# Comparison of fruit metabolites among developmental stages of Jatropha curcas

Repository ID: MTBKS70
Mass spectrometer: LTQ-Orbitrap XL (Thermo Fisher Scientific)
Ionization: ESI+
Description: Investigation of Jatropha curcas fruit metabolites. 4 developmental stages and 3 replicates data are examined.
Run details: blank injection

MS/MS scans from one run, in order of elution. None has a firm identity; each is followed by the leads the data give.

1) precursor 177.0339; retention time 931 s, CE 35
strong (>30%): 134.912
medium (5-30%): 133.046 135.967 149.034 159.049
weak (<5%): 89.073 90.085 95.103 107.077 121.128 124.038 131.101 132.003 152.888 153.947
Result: Likely inorganic or metal-containing ion. Confidence 0.80.

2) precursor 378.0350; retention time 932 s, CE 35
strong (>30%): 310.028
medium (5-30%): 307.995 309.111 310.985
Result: Likely inorganic or metal-containing ion. A better scan would help confirm this. Confidence 0.78.

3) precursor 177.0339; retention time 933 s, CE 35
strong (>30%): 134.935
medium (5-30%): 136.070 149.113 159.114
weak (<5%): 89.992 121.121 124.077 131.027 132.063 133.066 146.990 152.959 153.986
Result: Likely inorganic or metal-containing ion. Confidence 0.80.

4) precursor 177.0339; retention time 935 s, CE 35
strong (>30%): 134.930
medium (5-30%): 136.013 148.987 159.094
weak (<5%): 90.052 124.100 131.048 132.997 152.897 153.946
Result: Likely inorganic or metal-containing ion. A better scan would help confirm this. Confidence 0.78.

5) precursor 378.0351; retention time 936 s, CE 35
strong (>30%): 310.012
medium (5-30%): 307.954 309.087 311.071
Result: Likely inorganic or metal-containing ion. A better scan would help confirm this. Confidence 0.78.

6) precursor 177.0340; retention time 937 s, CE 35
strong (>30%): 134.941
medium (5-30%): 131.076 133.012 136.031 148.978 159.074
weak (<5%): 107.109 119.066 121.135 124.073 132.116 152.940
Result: Likely inorganic or metal-containing ion. Confidence 0.80.

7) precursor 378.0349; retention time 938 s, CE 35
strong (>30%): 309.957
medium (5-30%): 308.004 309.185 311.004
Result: Likely inorganic or metal-containing ion. A better scan would help confirm this. Confidence 0.78.

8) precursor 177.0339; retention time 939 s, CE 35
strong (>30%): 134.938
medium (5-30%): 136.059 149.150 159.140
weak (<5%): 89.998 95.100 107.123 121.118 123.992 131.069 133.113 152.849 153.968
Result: Likely inorganic or metal-containing ion. A better scan would help confirm this. Confidence 0.78.

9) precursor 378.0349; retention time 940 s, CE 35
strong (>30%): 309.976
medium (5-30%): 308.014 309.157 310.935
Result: Likely inorganic or metal-containing ion. A better scan would help confirm this. Confidence 0.78.

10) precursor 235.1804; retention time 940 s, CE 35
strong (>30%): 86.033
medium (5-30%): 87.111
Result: Best ion formula, uncertain: C14H23N2O+. Much of the strong signal is not assigned to this ion.

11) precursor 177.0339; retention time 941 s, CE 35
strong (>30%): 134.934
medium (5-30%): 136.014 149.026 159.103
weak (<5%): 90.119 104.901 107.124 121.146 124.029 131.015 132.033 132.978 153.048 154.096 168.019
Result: Likely inorganic or metal-containing ion. A better scan would help confirm this. Confidence 0.78.

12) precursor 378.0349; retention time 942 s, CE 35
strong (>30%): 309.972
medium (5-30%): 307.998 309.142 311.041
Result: Likely inorganic or metal-containing ion. A better scan would help confirm this. Confidence 0.78.

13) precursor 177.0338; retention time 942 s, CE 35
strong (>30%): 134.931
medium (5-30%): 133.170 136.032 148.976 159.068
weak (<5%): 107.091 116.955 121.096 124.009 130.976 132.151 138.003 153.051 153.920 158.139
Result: Likely inorganic or metal-containing ion. A better scan would help confirm this. Confidence 0.78.

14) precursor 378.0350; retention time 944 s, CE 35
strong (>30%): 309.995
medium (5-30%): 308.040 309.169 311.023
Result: Likely inorganic or metal-containing ion. A better scan would help confirm this. Confidence 0.78.

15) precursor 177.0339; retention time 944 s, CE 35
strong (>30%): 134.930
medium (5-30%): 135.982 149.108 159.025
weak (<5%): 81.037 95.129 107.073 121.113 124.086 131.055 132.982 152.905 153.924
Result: Likely inorganic or metal-containing ion. Confidence 0.80.

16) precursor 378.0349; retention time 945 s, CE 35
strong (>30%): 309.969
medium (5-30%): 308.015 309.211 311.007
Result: Likely inorganic or metal-containing ion. Confidence 0.80.

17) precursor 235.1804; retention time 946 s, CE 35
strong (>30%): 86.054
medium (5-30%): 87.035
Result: Best ion formula, uncertain: C14H23N2O+. Much of the strong signal is not assigned to this ion.

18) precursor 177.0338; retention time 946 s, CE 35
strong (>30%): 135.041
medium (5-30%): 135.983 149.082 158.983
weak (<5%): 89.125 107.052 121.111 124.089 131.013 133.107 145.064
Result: Likely inorganic or metal-containing ion. A better scan would help confirm this. Confidence 0.78.

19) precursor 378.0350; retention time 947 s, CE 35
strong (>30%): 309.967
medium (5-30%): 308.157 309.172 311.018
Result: Likely inorganic or metal-containing ion. A better scan would help confirm this. Confidence 0.78.
